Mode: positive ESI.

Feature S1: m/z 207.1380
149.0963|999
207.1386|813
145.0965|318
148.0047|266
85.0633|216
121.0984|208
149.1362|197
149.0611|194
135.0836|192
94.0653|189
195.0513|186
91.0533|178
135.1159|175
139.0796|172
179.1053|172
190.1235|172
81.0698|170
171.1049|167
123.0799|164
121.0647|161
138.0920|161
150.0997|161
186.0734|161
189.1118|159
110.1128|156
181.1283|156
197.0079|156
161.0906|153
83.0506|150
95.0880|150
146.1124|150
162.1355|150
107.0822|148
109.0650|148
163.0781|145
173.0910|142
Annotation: The ion is C13H19O2+. Much of the strong signal is not assigned to this ion. Retention 2.5 min.

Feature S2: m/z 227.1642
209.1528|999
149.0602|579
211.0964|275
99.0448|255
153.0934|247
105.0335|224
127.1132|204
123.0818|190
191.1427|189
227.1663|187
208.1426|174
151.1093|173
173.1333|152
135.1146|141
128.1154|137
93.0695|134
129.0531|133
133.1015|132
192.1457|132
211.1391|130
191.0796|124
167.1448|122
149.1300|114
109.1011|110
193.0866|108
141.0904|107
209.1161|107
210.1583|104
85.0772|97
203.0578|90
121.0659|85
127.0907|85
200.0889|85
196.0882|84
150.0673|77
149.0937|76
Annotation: The ion is C13H23O3+. Retention 2.7 min.

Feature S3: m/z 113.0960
113.0957|999 C7H13O+ (precursor)
95.0854|587 C7H11+ loss of H2O
93.0694|219
95.0318|122
95.9351|43
Annotation: Ion C7H13O+, likely [M+H]+ of C7H12O; structure open. Retention 2.7 min.
Chance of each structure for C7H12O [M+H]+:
  2-methylcyclohexanone, CC1CCCCC1=O: 0.12
  3-ethenyl-3-methylcyclobutan-1-ol, C=CC1(C)CC(O)C1: 0.12
  CC12CCC1(C)C2O (in silico): 0.05
  something else: 0.71

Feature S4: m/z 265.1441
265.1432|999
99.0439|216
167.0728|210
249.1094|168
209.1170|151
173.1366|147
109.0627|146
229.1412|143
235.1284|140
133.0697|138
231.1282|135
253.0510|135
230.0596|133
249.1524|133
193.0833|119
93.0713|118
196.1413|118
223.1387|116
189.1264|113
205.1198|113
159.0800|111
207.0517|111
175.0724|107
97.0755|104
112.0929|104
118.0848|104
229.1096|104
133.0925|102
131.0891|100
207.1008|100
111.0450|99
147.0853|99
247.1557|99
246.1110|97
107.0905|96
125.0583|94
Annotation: Ion C15H21O4+, likely [M+H]+ of C15H20O4; structure open. Much of the strong signal is not assigned to this ion. Retention 2.5 min.

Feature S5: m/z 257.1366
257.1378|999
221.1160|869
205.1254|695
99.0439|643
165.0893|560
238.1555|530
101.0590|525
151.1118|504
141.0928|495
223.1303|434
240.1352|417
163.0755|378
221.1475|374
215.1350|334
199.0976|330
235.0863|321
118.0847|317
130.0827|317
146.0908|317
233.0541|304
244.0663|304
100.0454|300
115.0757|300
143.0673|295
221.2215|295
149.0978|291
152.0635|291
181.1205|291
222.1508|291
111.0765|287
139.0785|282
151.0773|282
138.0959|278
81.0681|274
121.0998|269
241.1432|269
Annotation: Ion formula probably C11H22NaO5+. Another ion of the same compound would help confirm this. Retention 2.7 min.

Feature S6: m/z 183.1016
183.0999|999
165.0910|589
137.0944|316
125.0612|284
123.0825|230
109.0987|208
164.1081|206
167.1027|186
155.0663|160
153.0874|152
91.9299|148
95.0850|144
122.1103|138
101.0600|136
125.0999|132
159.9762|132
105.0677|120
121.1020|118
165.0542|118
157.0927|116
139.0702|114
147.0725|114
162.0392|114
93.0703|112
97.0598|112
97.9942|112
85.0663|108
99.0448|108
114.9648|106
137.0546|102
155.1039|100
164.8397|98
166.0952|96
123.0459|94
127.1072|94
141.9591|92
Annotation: Neutral losses: H2O to 165.0910. Fragments with one fitting formula: 121.1020 C9H13+, 101.0600 C5H9O2+, 99.0448 C5H7O2+, 95.0850 C7H11+, 93.0703 C7H9+. No confident formula. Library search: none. Retention 2.5 min.

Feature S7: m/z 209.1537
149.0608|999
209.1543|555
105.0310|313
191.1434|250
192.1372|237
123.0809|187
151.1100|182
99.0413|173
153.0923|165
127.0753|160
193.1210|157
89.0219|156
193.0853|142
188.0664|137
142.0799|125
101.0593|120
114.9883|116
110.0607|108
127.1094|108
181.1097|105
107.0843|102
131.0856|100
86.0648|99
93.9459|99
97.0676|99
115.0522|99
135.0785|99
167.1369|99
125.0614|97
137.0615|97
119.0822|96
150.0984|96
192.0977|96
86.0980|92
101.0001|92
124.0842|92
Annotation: Ion formula probably C13H21O2+. Much of the strong signal is not assigned to this ion. Retention 2.8 min.

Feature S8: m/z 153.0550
153.0549|999 C8H9O3+ (precursor)
125.0603|411 C7H9O2+ loss of CO
93.0332|213 C6H5O+ loss of C2H4O2
125.0957|62
93.0713|54
135.0803|53
95.0519|47
111.0439|39 C6H7O2+ loss of C2H2O
79.0565|35
135.0506|32
106.0706|31
107.0803|29
110.0357|29
111.1122|29
126.0785|29
128.0570|29
135.0999|29
94.0356|26
99.0776|25
104.0738|25
124.0821|25
144.0415|25
86.8819|24
102.8727|24
137.0946|22
111.0802|21
87.9449|20
146.8969|20
88.0288|18
123.1009|18
91.0553|17
126.8743|12
126.0628|11
126.0182|9
Annotation: Ion C8H9O3+, likely [M+H]+ of C8H8O3; structure open. Retention 2.4 min.

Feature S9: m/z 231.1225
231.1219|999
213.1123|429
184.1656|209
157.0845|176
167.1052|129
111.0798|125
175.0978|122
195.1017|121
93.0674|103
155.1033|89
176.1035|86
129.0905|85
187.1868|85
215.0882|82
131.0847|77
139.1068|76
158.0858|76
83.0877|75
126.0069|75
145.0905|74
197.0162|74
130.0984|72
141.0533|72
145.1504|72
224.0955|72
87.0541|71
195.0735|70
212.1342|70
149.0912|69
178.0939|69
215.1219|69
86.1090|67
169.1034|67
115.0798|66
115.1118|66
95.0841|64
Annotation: Ion formula probably C11H19O5+. Retention 2.6 min.

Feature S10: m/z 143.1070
143.1068|999 C8H15O2+ (precursor)
125.0966|870 C8H13O+ loss of H2O
97.1007|737 C7H13+ loss of CH2O2
107.0857|211 C8H11+ loss of 2 H2O
126.0991|203
83.0846|186 C6H11+ loss of C2H4O2
83.0483|123 C5H7O+ loss of C3H8O
83.0307|83
98.1051|78
140.0660|71
102.9714|69
108.0905|69
129.0373|68
98.0710|65
123.0545|63
79.0529|62
81.0684|62
84.9627|62
115.0821|60
123.0809|60
91.0552|51 C7H7+ loss of CH8O2
124.0864|50
125.9802|49
96.0889|48
99.0755|46
97.0652|45 C6H9O+ loss of C2H6O
121.9764|38
126.9190|18
103.0380|17
Annotation: Ion C8H15O2+, likely [M+H]+ of C8H14O2; structure open. This scan alone may not settle the call. Retention 2.8 min.
Chance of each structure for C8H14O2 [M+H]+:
  CCCC1CCCC(=O)O1: 0.26
  gamma-Octanolactone, CCCCC1CCC(=O)O1: 0.15
  3-methyl-4-(2-methylpropyl)oxetan-2-one, CC(C)CC1OC(=O)C1C: 0.08
  something else: 0.51

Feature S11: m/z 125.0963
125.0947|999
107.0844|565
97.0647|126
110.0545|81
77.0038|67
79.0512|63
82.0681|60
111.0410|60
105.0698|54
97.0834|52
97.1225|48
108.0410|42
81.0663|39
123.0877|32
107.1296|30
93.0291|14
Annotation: Ion C8H13O+, likely [M+H]+ of C8H12O; structure open. Retention 2.4 min.

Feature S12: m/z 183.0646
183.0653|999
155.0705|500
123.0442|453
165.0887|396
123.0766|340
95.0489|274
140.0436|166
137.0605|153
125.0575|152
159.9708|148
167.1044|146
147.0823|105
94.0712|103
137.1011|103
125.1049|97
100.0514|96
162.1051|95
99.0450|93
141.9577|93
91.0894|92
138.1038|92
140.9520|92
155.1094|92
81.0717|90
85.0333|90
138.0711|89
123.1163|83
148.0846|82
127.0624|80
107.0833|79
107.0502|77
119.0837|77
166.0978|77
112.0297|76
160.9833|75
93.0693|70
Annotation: Ion formula probably C9H11O4+. Retention 2.6 min.

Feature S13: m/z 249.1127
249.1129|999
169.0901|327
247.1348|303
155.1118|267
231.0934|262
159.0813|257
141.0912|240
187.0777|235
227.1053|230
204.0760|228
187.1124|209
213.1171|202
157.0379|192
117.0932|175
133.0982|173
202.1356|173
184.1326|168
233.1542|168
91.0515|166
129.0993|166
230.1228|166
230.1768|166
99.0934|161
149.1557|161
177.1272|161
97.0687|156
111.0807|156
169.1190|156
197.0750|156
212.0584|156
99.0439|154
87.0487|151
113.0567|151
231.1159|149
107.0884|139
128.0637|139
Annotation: Ion formula probably C14H17O4+. Much of the strong signal is not assigned to this ion. Retention 2.6 min.

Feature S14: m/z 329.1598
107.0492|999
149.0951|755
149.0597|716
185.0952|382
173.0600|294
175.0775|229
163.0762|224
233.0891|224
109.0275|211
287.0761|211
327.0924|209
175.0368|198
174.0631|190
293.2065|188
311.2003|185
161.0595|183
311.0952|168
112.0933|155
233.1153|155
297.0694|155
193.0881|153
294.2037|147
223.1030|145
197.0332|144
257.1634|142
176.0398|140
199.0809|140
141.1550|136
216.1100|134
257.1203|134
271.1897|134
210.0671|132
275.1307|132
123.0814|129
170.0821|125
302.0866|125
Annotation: Ion formula probably C16H25O7+. Retention 2.6 min.

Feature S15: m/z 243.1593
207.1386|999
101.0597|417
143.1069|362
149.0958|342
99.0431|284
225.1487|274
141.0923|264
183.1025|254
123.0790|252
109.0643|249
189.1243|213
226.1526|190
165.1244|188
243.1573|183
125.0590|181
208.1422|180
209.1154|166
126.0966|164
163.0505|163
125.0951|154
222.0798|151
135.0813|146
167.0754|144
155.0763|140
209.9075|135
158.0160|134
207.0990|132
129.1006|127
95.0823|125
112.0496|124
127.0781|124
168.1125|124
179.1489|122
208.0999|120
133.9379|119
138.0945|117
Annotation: Neutral losses: H2O to 225.1487, 2 H2O to 207.1386. Tentative formulas, best first: C13H23O4+ 0.91. The first would be C13H22O4 as [M+H]+. Under C13H23O4+: main product ions: 225.1487 C13H21O3+, 207.1386 C13H19O2+, 183.1025 C10H15O3+, 149.0958 C10H13O+, 143.1069 C8H15O2+, 125.0951 C8H13O+, 125.0590 C7H9O2+, 109.0643 C7H9O+, 101.0597 C5H9O2+, 99.0431 C5H7O2+. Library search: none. Retention 2.5 min.

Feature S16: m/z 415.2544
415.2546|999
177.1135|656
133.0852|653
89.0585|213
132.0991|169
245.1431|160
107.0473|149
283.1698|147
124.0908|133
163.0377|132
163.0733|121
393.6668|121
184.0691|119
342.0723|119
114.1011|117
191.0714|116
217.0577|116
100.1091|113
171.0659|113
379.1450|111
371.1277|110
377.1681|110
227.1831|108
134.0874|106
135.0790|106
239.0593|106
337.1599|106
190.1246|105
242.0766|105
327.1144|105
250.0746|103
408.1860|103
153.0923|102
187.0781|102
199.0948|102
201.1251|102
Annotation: Ion formula probably C18H39O10+. Retention 2.6 min.

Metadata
Species: Homo sapiens
Acquired on: maXis
Preparation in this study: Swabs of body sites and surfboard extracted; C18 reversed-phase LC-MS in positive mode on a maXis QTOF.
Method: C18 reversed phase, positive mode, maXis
Material: skin swab: Naval
Title: Surferbiome Ireland
